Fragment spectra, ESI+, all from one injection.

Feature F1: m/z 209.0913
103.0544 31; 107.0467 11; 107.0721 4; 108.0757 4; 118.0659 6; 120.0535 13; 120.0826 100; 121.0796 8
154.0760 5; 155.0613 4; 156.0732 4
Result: Ion formula probably C10H13N2O3+. The call may need more than this one scan. Much of the strong signal is not assigned to this ion. Observed at 147 s.

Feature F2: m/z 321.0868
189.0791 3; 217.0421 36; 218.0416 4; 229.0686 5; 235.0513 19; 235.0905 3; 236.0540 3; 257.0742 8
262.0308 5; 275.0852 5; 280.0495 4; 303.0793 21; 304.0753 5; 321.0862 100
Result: Tentatively O=C(O)CNc1cc2c(cc1F)c(=O)c(C(=O)O)cn2C1CC1 (C15H13FN2O5, [M+H]+). A better scan would help confirm this. Observed at 209 s.
Ranked candidates for C15H13FN2O5 [M+H]+: O=C(O)CNc1cc2c(cc1F)c(=O)c(C(=O)O)cn2C1CC1 (56%); none of these (44%)
Peak formulas, by exact mass: 321.0862 C15H14FN2O5+ (precursor); 303.0793 C15H12FN2O4+; 257.0742 C14H10FN2O2+; 217.0421 C11H6FN2O2+

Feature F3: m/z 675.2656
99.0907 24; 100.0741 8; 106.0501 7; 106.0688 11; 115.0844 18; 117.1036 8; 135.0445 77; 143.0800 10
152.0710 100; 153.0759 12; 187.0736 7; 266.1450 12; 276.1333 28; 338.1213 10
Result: Small ions: 106.0501 C3H8NO3+, 99.0907 C5H11N2+. Observed at 136 s.

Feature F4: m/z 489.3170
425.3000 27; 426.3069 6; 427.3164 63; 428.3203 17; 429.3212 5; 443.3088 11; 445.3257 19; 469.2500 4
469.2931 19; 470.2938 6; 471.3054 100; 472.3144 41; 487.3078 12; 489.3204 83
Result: Likely formula C27H46O6 ([M+Na]+, ion C27H46NaO6+). Class: Steroids and steroid derivatives. Observed at 309 s.
Ranked candidates for C27H46O6 [M+Na]+: CC(CCC(O)C(C)C(=O)O)C1CCC2C3C(O)CC4CC(O)CCC4(C)C3CC(O)C12C (7%); CC(CCCC(C)(O)C(=O)O)C1CCC2C3C(O)CC4CC(O)CCC4(C)C3CC(O)C12C (5%); none of these (88%)
Peak formulas, by exact mass: 489.3204 C27H46NaO6+ (precursor); 471.3054 C27H44NaO5+; 445.3257 C26H46NaO4+; 443.3088 C26H44NaO4+; 427.3164 C26H44NaO3+; 425.3000 C26H42NaO3+

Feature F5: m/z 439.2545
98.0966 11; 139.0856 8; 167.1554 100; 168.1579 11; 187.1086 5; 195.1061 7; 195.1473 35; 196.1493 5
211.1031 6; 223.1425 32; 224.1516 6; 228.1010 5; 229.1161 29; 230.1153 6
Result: Small ions: 167.1554 C10H19N2+, 98.0966 C6H12N+. Observed at 170 s.

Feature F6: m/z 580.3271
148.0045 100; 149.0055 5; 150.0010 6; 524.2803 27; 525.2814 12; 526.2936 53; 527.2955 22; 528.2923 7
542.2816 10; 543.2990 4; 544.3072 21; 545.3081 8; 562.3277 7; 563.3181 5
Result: [M+Na]+ of C29H51NO7S; a weak lead is CC(CCCC(C)C1CCC2C3C(O)CC4CC(O)CCC4(C)C3CC(O)C12C)C(=O)NCCS(=O)(=O)O or something close to it. Class: Steroids and steroid derivatives. Observed at 295 s.
Ranked candidates for C29H51NO7S [M+Na]+: CC(CCCC(C)C1CCC2C3C(O)CC4CC(O)CCC4(C)C3CC(O)C12C)C(=O)NCCS(=O)(=O)O (10%); CC(CCCC(C)C1CCC2C3C(O)CC4CC(O)CC(O)C4(C)C3CCC12C)C(=O)NCCS(=O)(=O)O (5%); none of these (85%)
Peak formulas, by exact mass: 528.2923 C25H47NNaO7S+; 148.0045 C2H7NNaO3S+

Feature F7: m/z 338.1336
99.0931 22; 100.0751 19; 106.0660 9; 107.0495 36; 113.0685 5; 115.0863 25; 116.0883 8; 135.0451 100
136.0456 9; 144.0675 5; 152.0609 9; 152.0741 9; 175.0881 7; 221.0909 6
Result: Likely formula C15H19N3O6 ([M+H]+, ion C15H20N3O6+). Class: Carboxylic acids and derivatives. Observed at 116 s.
Peak formulas, by exact mass: 221.0909 C11H13N2O3+; 135.0451 C8H7O2+; 115.0863 C5H11N2O+; 107.0495 C7H7O+; 106.0660 C7H8N+; 100.0751 C5H10NO+

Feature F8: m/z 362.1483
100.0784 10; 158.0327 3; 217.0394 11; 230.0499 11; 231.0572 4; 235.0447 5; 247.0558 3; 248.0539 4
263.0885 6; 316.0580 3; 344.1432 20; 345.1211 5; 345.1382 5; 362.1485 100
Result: Precursor loses NH3 to 345.1211. Observed at 227 s.

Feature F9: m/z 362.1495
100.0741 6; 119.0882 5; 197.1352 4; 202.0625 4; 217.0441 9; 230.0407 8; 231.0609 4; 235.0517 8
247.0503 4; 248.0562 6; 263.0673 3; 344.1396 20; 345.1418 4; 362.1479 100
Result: Ion formula probably C18H21FN3O4+. Observed at 229 s.
Peak formulas, by exact mass: 362.1479 C18H21FN3O4+ (precursor); 344.1396 C18H19FN3O3+; 247.0503 C12H8FN2O3+; 235.0517 C11H8FN2O3+; 231.0609 C17H8F+; 197.1352 C12H18FO+

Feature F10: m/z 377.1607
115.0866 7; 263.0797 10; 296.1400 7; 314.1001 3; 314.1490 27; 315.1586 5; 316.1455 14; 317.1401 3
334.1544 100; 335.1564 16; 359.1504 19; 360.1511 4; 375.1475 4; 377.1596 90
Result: Ion formula probably C20H25O7+. The call may need more than this one scan. Much of the strong signal is not assigned to this ion. Observed at 224 s.

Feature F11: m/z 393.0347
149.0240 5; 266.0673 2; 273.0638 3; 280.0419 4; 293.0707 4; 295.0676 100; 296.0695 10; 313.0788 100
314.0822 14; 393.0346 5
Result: Tentative formulas, best first: C20H13N2O3S2+ (100% of fragment height). Precursor loses SO3 to 313.0788. Observed at 268 s.

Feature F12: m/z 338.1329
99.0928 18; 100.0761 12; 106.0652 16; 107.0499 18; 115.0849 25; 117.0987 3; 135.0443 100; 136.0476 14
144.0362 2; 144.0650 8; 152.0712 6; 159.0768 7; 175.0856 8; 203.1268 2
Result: Likely formula C15H19N3O6 ([M+H]+, ion C15H20N3O6+). Class: Carboxylic acids and derivatives. Observed at 134 s.
Peak formulas, by exact mass: 175.0856 C10H11N2O+; 159.0768 C6H11N2O3+; 152.0712 C8H10NO2+; 144.0650 C6H10NO3+; 135.0443 C8H7O2+; 107.0499 C7H7O+; 106.0652 C7H8N+; 100.0761 C5H10NO+; 99.0928 C5H11N2+

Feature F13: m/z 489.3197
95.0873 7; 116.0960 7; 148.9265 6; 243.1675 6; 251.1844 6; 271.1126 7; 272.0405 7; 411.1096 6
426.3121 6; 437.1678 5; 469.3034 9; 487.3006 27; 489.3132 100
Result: Ion formula probably C27H46NaO6+. A better scan would help confirm this. Observed at 303 s.

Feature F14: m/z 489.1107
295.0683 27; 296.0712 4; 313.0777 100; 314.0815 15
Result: Ion formula probably C20H20F3N2O9+. Class: Organooxygen compounds. Observed at 241 s.
Ranked candidates for C20H19F3N2O9 [M+H]+: Cc1c(Nc2ncc(O)cc2C(=O)OC2OC(C(=O)O)C(O)C(O)C2O)cccc1C(F)(F)F (14%); none of these (86%)

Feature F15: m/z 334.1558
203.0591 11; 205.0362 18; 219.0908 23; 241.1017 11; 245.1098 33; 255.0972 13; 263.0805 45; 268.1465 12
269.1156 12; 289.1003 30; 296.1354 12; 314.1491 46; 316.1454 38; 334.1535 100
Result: Ion formula probably C17H21FN3O3+. Observed at 170 s.
Ranked candidates for C17H20FN3O3 [M+H]+: Pefloxacin, CCn1cc(C(=O)O)c(=O)c2cc(F)c(N3CCN(C)CC3)cc21 (26%); none of these (74%)
Peak formulas, by exact mass: 334.1535 C17H21FN3O3+ (precursor); 316.1454 C17H19FN3O2+; 314.1491 C17H20N3O3+; 289.1003 C15H14FN2O3+; 263.0805 C13H12FN2O3+; 245.1098 C14H14FN2O+; 241.1017 C16H14FO+

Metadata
Source given for the study: animalia
Mass spectrometer: maXis
Preparation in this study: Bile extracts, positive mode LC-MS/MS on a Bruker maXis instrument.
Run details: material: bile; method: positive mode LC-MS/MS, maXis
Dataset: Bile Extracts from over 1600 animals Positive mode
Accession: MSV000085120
